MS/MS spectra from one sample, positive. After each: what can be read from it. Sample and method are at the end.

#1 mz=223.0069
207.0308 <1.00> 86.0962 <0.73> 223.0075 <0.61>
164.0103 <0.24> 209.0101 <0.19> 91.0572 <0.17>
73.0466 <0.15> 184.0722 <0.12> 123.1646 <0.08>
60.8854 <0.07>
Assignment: Likely siloxane background ion. Estimated probability 0.95. RT = 121 s

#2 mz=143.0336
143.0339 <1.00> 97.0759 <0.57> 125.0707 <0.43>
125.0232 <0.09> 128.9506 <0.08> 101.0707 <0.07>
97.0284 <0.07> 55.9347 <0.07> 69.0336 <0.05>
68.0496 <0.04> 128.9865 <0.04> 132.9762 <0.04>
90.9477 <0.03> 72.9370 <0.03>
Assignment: C6H7O4+; most likely C6H6O4 as [M+H]+. No structure assigned. RT = 121 s

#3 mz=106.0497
60.0446 <1.00>(C2H6NO+) 88.0391 <0.17>(C3H6NO2+) 55.9346 <0.13>
106.0497 <0.05>(precursor) 73.9448 <0.02> 70.0287 <0.02>
Assignment: [M+H]+ of C3H7NO3; best candidate, uncertain: SERINE, NC(CO)C(=O)O. Class: Carboxylic acids and derivatives. Estimated probability 0.55. RT = 119 s.
Structure candidates for C3H7NO3 [M+H]+, most likely first: SERINE, NC(CO)C(=O)O, p=55%; not listed, p=45%

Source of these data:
Sample origin: Homo sapiens
Material: serum
Method: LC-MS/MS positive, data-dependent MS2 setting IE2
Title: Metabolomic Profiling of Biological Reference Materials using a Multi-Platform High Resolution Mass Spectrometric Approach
Tags: Metabolomics, Biofluid
MassIVE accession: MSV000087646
